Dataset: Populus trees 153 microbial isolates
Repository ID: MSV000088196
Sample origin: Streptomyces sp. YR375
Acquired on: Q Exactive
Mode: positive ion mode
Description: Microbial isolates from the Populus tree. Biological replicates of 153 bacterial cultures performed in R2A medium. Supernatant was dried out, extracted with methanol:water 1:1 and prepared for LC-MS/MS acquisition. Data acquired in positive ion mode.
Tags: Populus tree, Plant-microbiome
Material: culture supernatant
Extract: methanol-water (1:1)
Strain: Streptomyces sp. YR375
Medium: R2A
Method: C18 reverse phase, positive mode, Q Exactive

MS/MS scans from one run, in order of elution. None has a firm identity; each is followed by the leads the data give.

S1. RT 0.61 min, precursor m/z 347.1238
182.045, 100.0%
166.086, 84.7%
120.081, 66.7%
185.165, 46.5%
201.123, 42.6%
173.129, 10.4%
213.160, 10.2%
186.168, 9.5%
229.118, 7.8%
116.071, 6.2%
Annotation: Small ions: 120.081 C8H10N+, 116.071 C5H10NO2+. Often a marker: 120.081 (phenylalanine immonium); isomers are possible.

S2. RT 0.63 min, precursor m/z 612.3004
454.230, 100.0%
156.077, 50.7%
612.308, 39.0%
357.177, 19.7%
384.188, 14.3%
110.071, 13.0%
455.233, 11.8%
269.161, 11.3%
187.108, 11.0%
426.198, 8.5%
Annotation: Small ions: 156.077 C6H10N3O2+, 110.071 C5H8N3+.

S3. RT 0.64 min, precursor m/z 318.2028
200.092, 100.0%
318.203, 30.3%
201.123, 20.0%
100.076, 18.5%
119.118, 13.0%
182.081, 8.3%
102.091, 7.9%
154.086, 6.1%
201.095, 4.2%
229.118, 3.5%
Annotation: Ion C14H28N3O5+, likely [M+H]+ of C14H27N3O5; structure open.
Possible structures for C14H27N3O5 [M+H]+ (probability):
  NCCCCCN(O)C(=O)CCC(=O)NCCCCC(=O)O (in silico) 0.13
  CC(C)C(NC(=O)CCC(=O)N(O)CCCCCN)C(=O)O (in silico) 0.03
  none of these 0.84
Annotated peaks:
  m/z 100.076 C5H10NO+
  m/z 102.091 C5H12NO+
  m/z 119.118 C5H15N2O+
  m/z 154.086 C8H12NO2+
  m/z 200.092 C9H14NO4+
  m/z 201.123 C9H17N2O3+
  m/z 318.203 precursor

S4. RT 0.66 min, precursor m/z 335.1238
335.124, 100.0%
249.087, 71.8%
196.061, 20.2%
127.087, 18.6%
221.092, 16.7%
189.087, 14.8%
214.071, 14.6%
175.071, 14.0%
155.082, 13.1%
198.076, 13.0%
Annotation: Formula candidates: C16H19N2O6+ 0.63. The first would be C16H18N2O6 as [M+H]+. Assuming C16H19N2O6+: fragments: 249.087 C12H13N2O4+, 221.092 C11H13N2O3+, 214.071 C9H12NO5+, 198.076 C9H12NO4+, 196.061 C9H10NO4+, 189.087 C7H13N2O4+, 175.071 C6H11N2O4+, 155.082 C7H11N2O2+, 127.087 C6H11N2O+.

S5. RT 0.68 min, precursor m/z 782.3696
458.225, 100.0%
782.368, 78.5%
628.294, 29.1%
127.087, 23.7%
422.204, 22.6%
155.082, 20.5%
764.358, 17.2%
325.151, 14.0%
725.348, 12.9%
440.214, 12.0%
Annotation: Precursor loses H2O to 764.358. Small ions: 155.082 C7H11N2O2+, 127.087 C6H11N2O+.

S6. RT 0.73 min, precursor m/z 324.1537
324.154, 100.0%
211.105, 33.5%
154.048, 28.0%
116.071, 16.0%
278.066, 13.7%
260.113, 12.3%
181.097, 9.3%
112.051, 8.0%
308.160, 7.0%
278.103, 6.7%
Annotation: Ion C13H23N3NaO5+, likely [M+Na]+ of C13H23N3O5; structure open. Likely class: Carboxylic acids and derivatives. This ion alone may not settle the call.
Annotated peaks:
  m/z 112.051 C4H6N3O+
  m/z 116.071 C5H10NO2+
  m/z 154.048 C5H9NNaO3+
  m/z 181.097 C9H13N2O2+
  m/z 211.105 C8H16N2NaO3+
  m/z 324.154 precursor

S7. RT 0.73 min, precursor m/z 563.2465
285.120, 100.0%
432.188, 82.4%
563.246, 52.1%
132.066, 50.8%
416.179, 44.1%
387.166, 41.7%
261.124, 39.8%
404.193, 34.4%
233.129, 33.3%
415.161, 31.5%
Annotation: Tentative composition C23H36N6NaO9+. This ion alone may not settle the call.
Annotated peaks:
  m/z 132.066 C5H10NO3+
  m/z 233.129 C13H17N2O2+
  m/z 261.124 C14H17N2O3+
  m/z 285.120 C11H17N4O5+
  m/z 415.161 C20H23N4O6+
  m/z 432.188 C20H26N5O6+
  m/z 563.246 precursor

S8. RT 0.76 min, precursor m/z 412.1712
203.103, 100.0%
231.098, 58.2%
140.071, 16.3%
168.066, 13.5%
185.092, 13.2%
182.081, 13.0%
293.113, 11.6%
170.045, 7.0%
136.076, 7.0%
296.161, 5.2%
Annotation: [M+H]+ of C18H25N3O8; a weak lead is Thr-Glu-Tyr, CC(O)C(N)C(=O)NC(CCC(=O)O)C(=O)NC(Cc1ccc(O)cc1)C(=O)O or something close to it.
Possible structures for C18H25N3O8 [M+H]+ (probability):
  Thr-Glu-Tyr, CC(O)C(N)C(=O)NC(CCC(=O)O)C(=O)NC(Cc1ccc(O)cc1)C(=O)O 0.25
  none of these 0.75
Annotated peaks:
  m/z 136.076 C8H10NO+
  m/z 140.071 C7H10NO2+
  m/z 168.066 C8H10NO3+
  m/z 170.045 C7H8NO4+
  m/z 182.081 C9H12NO3+
  m/z 185.092 C8H13N2O3+
  m/z 203.103 C8H15N2O4+
  m/z 231.098 C9H15N2O5+
  m/z 293.113 C14H17N2O5+
  m/z 296.161 C14H22N3O4+

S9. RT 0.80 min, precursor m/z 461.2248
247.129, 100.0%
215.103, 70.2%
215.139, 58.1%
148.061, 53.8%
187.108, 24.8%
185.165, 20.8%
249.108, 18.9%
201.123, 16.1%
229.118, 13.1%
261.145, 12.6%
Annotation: Tentative composition C19H33N4O9+.
Possible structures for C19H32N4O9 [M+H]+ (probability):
  CC(=O)NC(C)C(=O)NC(C(=O)NC(C(=O)NC(CCC(=O)O)C(=O)O)C(C)C)C(C)O 0.08
  CC(C)C(NC(=O)C(N)CC(=O)O)C(=O)NC(C(=O)NC(CCC(=O)O)C(=O)O)C(C)C (in silico) 0.05
  none of these 0.87
Annotated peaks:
  m/z 148.061 C5H10NO4+
  m/z 185.165 C10H21N2O+
  m/z 187.108 C8H15N2O3+
  m/z 201.123 C9H17N2O3+
  m/z 215.103 C9H15N2O4+
  m/z 215.139 C10H19N2O3+
  m/z 229.118 C10H17N2O4+
  m/z 247.129 C10H19N2O5+
  m/z 249.108 C9H17N2O6+
  m/z 261.145 C11H21N2O5+

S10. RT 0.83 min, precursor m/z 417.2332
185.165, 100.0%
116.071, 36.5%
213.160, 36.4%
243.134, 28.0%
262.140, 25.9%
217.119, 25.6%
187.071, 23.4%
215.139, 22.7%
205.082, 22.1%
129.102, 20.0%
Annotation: Ion C18H33N4O7+, likely [M+H]+ of C18H32N4O7; structure open. This scan alone may not settle the call.
Annotated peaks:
  m/z 116.071 C5H10NO2+
  m/z 129.102 C6H13N2O+
  m/z 185.165 C10H21N2O+
  m/z 187.071 C7H11N2O4+
  m/z 205.082 C7H13N2O5+
  m/z 213.160 C11H21N2O2+
  m/z 215.139 C10H19N2O3+
  m/z 217.119 C9H17N2O4+
  m/z 243.134 C11H19N2O4+
  m/z 262.140 C10H20N3O5+

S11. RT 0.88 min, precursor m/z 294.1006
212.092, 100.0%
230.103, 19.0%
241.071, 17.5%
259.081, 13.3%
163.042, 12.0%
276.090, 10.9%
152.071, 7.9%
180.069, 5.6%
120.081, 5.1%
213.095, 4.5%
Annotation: Precursor loses H2O to 276.090. Formula candidates: C11H20NO6S+ 0.85. The first would be C11H19NO6S as [M+H]+. Assuming C11H20NO6S+: main product ions: 276.090 C11H18NO5S+, 230.103 C10H16NO5+, 212.092 C10H14NO4+, 180.069 C6H14NO3S+, 163.042 C6H11O3S+, 152.071 C8H10NO2+, 120.081 C8H10N+.

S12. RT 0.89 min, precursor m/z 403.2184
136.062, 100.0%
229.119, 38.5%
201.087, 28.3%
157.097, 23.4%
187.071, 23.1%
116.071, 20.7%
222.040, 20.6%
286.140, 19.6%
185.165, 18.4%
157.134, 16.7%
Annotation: Small ions: 157.134 C8H17N2O+, 157.097 C7H13N2O2+, 136.062 C5H6N5+, 116.071 C5H10NO2+. Often a marker: 136.062 (protonated adenine); isomers are possible.

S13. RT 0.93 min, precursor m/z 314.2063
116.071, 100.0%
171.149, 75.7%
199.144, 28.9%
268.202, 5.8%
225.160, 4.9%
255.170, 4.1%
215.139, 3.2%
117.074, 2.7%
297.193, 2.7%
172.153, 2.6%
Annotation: [M+H]+ of C15H27N3O4; a weak lead is Val-Val-Pro, CC(C)C(N)C(=O)NC(C(=O)N1CCCC1C(=O)O)C(C)C or something close to it. Likely class: Carboxylic acids and derivatives.
Possible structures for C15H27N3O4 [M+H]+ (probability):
  Val-Val-Pro, CC(C)C(N)C(=O)NC(C(=O)N1CCCC1C(=O)O)C(C)C 0.67
  none of these 0.33
Annotated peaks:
  m/z 116.071 C5H10NO2+
  m/z 171.149 C9H19N2O+
  m/z 199.144 C10H19N2O2+
  m/z 225.160 C12H21N2O2+
  m/z 255.170 C13H23N2O3+
  m/z 268.202 C14H26N3O2+

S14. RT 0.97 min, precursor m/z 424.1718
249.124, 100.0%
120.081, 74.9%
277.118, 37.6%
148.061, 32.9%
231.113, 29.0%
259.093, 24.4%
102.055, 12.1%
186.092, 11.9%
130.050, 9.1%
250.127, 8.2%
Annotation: [M+H]+ of C19H25N3O8; a weak lead is Phe-Glu-Glu, NC(Cc1ccccc1)C(=O)NC(CCC(=O)O)C(=O)NC(CCC(=O)O)C(=O)O or something close to it.
Possible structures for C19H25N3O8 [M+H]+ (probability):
  Phe-Glu-Glu, NC(Cc1ccccc1)C(=O)NC(CCC(=O)O)C(=O)NC(CCC(=O)O)C(=O)O 0.35
  none of these 0.65
Annotated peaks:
  m/z 102.055 C4H8NO2+
  m/z 120.081 C8H10N+
  m/z 130.050 C5H8NO3+
  m/z 148.061 C5H10NO4+
  m/z 186.092 C12H12NO+
  m/z 231.113 C13H15N2O2+
  m/z 249.124 C13H17N2O3+
  m/z 259.093 C10H15N2O6+
  m/z 277.118 C14H17N2O4+

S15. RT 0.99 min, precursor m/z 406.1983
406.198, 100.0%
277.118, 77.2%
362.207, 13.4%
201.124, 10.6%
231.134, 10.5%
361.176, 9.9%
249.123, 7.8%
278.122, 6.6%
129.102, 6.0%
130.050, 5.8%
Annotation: Tentative composition C20H28N3O6+. This ion alone may not settle the call.
Annotated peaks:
  m/z 129.102 C6H13N2O+
  m/z 130.050 C5H8NO3+
  m/z 201.124 C9H17N2O3+
  m/z 231.134 C10H19N2O4+
  m/z 249.123 C13H17N2O3+
  m/z 277.118 C14H17N2O4+
  m/z 361.176 C19H25N2O5+
  m/z 362.207 C19H28N3O4+
  m/z 406.198 precursor

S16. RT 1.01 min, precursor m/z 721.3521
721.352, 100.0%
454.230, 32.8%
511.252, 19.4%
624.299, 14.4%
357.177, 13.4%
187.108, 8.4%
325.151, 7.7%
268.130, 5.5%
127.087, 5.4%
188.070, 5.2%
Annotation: Small ions: 127.087 C6H11N2O+.

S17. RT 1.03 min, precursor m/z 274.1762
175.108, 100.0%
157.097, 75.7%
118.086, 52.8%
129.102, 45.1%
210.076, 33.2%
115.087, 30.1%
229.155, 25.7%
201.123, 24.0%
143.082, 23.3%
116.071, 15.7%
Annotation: Tentative composition C12H24N3O4+. Likely class: Carboxylic acids and derivatives.
Possible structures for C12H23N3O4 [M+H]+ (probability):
  Gly-Val-Val, CC(C)C(NC(=O)C(NC(=O)CN)C(C)C)C(=O)O 0.10
  Val-Gly-Val, CC(C)C(N)C(=O)NCC(=O)NC(C(=O)O)C(C)C 0.06
  none of these 0.84
Annotated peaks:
  m/z 115.087 C5H11N2O+
  m/z 116.071 C5H10NO2+
  m/z 118.086 C5H12NO2+
  m/z 129.102 C6H13N2O+
  m/z 143.082 C6H11N2O2+
  m/z 157.097 C7H13N2O2+
  m/z 175.108 C7H15N2O3+
  m/z 201.123 C9H17N2O3+
  m/z 229.155 C11H21N2O3+

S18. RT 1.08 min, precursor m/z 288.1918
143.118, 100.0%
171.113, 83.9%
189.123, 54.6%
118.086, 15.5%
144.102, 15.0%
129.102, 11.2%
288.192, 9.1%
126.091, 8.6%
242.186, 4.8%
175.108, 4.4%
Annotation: Tentative composition C13H26N3O4+. This scan alone may not settle the call.
Annotated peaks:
  m/z 118.086 C5H12NO2+
  m/z 126.091 C7H12NO+
  m/z 129.102 C6H13N2O+
  m/z 143.118 C7H15N2O+
  m/z 144.102 C7H14NO2+
  m/z 171.113 C8H15N2O2+
  m/z 175.108 C7H15N2O3+
  m/z 189.123 C8H17N2O3+
  m/z 242.186 C12H24N3O2+
  m/z 288.192 precursor

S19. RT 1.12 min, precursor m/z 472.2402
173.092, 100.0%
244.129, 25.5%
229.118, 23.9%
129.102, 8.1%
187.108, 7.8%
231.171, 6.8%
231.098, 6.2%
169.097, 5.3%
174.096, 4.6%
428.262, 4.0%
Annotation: Tentative composition C20H34N5O8+.
Possible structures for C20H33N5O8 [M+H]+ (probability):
  CC(C)CC1NC(=O)C(C)NC(=O)C(C)NC(=O)C(C(C)O)NC(=O)C(CC(=O)O)NC1=O 0.19
  CCC(C)C1NC(=O)C(C)NC(=O)C(C)NC(=O)C(C(C)O)NC(=O)C(CC(=O)O)NC1=O 0.07
  none of these 0.74
Annotated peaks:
  m/z 129.102 C6H13N2O+
  m/z 169.097 C8H13N2O2+
  m/z 173.092 C7H13N2O3+
  m/z 187.108 C8H15N2O3+
  m/z 229.118 C10H17N2O4+
  m/z 231.098 C9H15N2O5+
  m/z 231.171 C11H23N2O3+
  m/z 244.129 C10H18N3O4+

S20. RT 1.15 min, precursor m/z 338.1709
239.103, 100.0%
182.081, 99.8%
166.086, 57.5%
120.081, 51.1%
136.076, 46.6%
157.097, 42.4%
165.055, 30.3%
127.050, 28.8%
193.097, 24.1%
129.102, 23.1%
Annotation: [M+H]+ of C16H23N3O5; a weak lead is Val-Gly-Tyr, CC(C)C(N)C(=O)NCC(=O)NC(Cc1ccc(O)cc1)C(=O)O or something close to it. This scan alone may not settle the call.
Possible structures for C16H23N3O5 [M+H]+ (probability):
  Val-Gly-Tyr, CC(C)C(N)C(=O)NCC(=O)NC(Cc1ccc(O)cc1)C(=O)O 0.37
  Gly-Val-Tyr, CC(C)C(NC(=O)CN)C(=O)NC(Cc1ccc(O)cc1)C(=O)O 0.11
  none of these 0.52
Annotated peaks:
  m/z 120.081 C8H10N+
  m/z 127.050 C5H7N2O2+
  m/z 129.102 C6H13N2O+
  m/z 136.076 C8H10NO+
  m/z 157.097 C7H13N2O2+
  m/z 165.055 C9H9O3+
  m/z 166.086 C9H12NO2+
  m/z 182.081 C9H12NO3+
  m/z 193.097 C10H13N2O2+
  m/z 239.103 C11H15N2O4+

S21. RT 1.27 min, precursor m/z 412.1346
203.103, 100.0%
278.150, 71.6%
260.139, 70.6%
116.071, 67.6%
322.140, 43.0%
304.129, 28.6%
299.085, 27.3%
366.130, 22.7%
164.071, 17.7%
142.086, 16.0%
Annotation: Tentative composition C17H22N3O9+.
Annotated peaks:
  m/z 116.071 C5H10NO2+
  m/z 142.086 C7H12NO2+
  m/z 164.071 C9H10NO2+
  m/z 203.103 C8H15N2O4+
  m/z 260.139 C14H18N3O2+
  m/z 278.150 C14H20N3O3+
  m/z 304.129 C15H18N3O4+
  m/z 322.140 C15H20N3O5+
  m/z 366.130 C16H20N3O7+

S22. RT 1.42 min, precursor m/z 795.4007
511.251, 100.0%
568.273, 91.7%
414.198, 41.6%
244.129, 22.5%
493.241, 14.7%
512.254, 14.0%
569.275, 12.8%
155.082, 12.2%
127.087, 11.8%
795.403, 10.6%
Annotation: Tentative composition C34H55N10O12+. This ion alone may not settle the call.
Annotated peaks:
  m/z 127.087 C6H11N2O+
  m/z 155.082 C7H11N2O2+
  m/z 244.129 C10H18N3O4+
  m/z 568.273 C24H38N7O9+
  m/z 795.403 precursor

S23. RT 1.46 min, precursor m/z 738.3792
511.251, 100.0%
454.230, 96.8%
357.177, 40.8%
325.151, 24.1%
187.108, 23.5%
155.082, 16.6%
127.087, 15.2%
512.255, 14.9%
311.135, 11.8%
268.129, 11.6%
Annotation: Small ions: 155.082 C7H11N2O2+, 127.087 C6H11N2O+. Formula candidates: C32H52N9O11+ 0.16.

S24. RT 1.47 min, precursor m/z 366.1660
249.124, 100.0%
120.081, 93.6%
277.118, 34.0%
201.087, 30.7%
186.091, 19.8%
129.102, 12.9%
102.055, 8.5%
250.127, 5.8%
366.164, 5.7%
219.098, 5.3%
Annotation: [M+H]+ of C17H23N3O6; a weak lead is Glu-Phe-Ala, CC(NC(=O)C(Cc1ccccc1)NC(=O)C(N)CCC(=O)O)C(=O)O or something close to it.
Possible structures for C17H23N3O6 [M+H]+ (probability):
  Phe-Glu-Ala, CC(NC(=O)C(CCC(=O)O)NC(=O)C(N)Cc1ccccc1)C(=O)O 0.18
  Glu-Phe-Ala, CC(NC(=O)C(Cc1ccccc1)NC(=O)C(N)CCC(=O)O)C(=O)O 0.06
  none of these 0.76
Annotated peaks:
  m/z 102.055 C4H8NO2+
  m/z 120.081 C8H10N+
  m/z 129.102 C6H13N2O+
  m/z 186.091 C12H12NO+
  m/z 201.087 C8H13N2O4+
  m/z 219.098 C8H15N2O5+
  m/z 249.124 C13H17N2O3+
  m/z 277.118 C14H17N2O4+
  m/z 366.164 precursor

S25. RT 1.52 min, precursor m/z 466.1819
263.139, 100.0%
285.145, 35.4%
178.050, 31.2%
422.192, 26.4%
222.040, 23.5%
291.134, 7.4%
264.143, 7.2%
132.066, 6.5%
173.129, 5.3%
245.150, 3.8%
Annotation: Tentative composition C19H29N3NaO9+. This ion alone may not settle the call.
Annotated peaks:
  m/z 132.066 C5H10NO3+
  m/z 173.129 C8H17N2O2+
  m/z 178.050 C9H8NO3+
  m/z 222.040 C10H8NO5+
  m/z 263.139 C14H19N2O3+
  m/z 285.145 C13H21N2O5+
  m/z 291.134 C15H19N2O4+

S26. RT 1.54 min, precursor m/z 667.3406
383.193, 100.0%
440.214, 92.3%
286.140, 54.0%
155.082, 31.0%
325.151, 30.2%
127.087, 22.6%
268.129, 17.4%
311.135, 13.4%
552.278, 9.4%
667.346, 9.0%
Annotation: Small ions: 155.082 C7H11N2O2+, 127.087 C6H11N2O+. Formula candidates: C28H51N4O14+ 0.17.

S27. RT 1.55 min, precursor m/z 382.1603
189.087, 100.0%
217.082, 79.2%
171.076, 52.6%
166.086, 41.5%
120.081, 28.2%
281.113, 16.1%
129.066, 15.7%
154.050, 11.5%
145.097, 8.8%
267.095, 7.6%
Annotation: [M+H]+ of C17H23N3O7; probably Ser-Glu-Phe, NC(CO)C(=O)NC(CCC(=O)O)C(=O)NC(Cc1ccccc1)C(=O)O or a near isomer.
Possible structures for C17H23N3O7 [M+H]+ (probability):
  Ser-Glu-Phe, NC(CO)C(=O)NC(CCC(=O)O)C(=O)NC(Cc1ccccc1)C(=O)O 0.72
  none of these 0.28
Annotated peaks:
  m/z 120.081 C8H10N+
  m/z 129.066 C5H9N2O2+
  m/z 145.097 C6H13N2O2+
  m/z 154.050 C7H8NO3+
  m/z 166.086 C9H12NO2+
  m/z 171.076 C7H11N2O3+
  m/z 189.087 C7H13N2O4+
  m/z 217.082 C8H13N2O5+
  m/z 281.113 C13H17N2O5+

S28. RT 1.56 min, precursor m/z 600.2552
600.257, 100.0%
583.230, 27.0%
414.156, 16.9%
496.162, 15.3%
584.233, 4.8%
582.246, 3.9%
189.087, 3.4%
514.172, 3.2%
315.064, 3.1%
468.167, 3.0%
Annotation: Precursor loses NH3 to 583.230, H2O to 582.246. Formula candidates: C30H38N3O10+ 0.64. Assuming C30H38N3O10+: main product ions: 583.230 C30H35N2O10+, 582.246 C30H36N3O9+, 514.172 C26H28NO10+, 496.162 C26H26NO9+, 468.167 C25H26NO8+, 414.156 C22H24NO7+, 189.087 C7H13N2O4+.

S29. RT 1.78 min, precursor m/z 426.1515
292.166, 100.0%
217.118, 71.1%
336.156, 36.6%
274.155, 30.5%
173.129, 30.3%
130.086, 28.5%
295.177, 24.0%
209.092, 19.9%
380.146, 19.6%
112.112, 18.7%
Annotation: Precursor loses CH2O2 to 380.146. Formula candidates: C19H28N3O4S2+ 0.65. The first would be C19H27N3O4S2 as [M+H]+. Assuming C19H28N3O4S2+: fragment formulas: 380.146 C18H26N3O2S2+, 336.156 C17H26N3S2+, 292.166 C15H22N3O3+, 274.155 C15H20N3O2+, 217.118 C9H17N2O4+, 209.092 C10H13N2O3+, 173.129 C8H17N2O2+, 130.086 C6H12NO2+, 112.112 C7H14N+.

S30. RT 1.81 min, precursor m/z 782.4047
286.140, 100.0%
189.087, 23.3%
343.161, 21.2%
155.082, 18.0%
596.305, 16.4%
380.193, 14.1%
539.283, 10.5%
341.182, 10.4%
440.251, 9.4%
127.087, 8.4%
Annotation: Small ions: 155.082 C7H11N2O2+, 127.087 C6H11N2O+.

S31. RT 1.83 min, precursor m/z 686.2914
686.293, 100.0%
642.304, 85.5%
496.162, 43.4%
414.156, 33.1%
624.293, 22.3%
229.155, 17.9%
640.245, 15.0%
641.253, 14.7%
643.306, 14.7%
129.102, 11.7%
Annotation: Small ions: 129.102 C6H13N2O+.

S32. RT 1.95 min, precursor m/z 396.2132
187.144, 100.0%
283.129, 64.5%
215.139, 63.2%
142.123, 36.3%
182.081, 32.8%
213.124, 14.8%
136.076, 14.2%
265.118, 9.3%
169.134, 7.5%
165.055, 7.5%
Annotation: [M+H]+ of C19H29N3O6; a weak lead is Ile-Thr-Tyr, CCC(C)C(N)C(=O)NC(C(=O)NC(Cc1ccc(O)cc1)C(=O)O)C(C)O or something close to it.
Annotated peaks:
  m/z 136.076 C8H10NO+
  m/z 142.123 C8H16NO+
  m/z 165.055 C9H9O3+
  m/z 169.134 C9H17N2O+
  m/z 182.081 C9H12NO3+
  m/z 187.144 C9H19N2O2+
  m/z 213.124 C10H17N2O3+
  m/z 215.139 C10H19N2O3+
  m/z 265.118 C13H17N2O4+
  m/z 283.129 C13H19N2O5+

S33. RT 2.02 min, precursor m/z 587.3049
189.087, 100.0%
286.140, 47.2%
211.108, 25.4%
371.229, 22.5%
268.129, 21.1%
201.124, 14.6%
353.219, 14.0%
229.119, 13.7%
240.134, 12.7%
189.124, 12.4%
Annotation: Unassigned.

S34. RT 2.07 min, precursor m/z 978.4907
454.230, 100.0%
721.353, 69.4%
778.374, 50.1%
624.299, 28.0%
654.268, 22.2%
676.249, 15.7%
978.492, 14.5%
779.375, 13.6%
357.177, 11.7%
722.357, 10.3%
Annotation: Not annotated.
